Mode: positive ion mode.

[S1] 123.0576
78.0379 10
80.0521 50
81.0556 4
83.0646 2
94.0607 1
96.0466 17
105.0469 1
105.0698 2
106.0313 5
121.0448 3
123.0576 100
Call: Neutral losses: HCN to 96.0466, HNCO to 80.0521. No confident formula. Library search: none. Elutes at 253 s.

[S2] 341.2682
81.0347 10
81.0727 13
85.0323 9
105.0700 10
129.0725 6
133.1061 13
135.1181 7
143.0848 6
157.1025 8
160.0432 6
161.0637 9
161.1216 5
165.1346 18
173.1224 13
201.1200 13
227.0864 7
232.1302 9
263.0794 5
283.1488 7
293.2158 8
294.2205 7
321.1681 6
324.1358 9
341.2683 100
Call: Tentative composition C20H37O4+. Another ion of the same compound would help confirm this. Elutes at 232 s.

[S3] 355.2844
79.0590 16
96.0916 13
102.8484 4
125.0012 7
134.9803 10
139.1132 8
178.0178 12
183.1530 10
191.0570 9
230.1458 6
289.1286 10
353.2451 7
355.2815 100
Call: Tentative composition C21H39O4+. May be an in-source fragment. Elutes at 241 s.

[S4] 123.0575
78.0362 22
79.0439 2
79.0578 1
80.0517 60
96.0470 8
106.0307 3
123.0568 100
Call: Neutral losses: HCN to 96.0470, HNCO to 80.0517, CH3NO to 78.0362. No confident formula. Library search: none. Elutes at 243 s.

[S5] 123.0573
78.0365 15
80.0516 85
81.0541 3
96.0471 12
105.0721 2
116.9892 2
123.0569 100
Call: Neutral losses: HCN to 96.0471, HNCO to 80.0516, CH3NO to 78.0365. No confident formula. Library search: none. Elutes at 233 s.

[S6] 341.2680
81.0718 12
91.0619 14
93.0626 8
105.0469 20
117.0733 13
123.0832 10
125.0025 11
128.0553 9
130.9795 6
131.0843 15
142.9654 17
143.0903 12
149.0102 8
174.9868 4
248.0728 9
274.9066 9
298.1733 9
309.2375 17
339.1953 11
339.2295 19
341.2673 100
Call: Tentative composition C20H37O4+. Another ion of the same compound would help confirm this. Much of the strong signal is not assigned to this ion. Elutes at 230 s.

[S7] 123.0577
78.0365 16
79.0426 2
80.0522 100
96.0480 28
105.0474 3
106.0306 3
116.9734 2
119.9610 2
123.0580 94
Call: Neutral losses: HCN to 96.0480, HNCO to 80.0522, CH3NO to 78.0365. No confident formula. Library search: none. Elutes at 232 s.

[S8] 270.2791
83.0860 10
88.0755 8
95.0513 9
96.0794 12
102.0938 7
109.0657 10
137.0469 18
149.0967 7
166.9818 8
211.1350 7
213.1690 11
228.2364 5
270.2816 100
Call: Tentative composition C17H36NO+. A better scan would help confirm this. Elutes at 248 s.

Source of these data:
Organism: Mus musculus
Instrument: maXis
Preparation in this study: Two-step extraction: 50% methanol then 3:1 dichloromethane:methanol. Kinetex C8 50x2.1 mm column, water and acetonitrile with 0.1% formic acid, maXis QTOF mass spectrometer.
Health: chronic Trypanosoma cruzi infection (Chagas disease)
Material: heart tissue
Dataset: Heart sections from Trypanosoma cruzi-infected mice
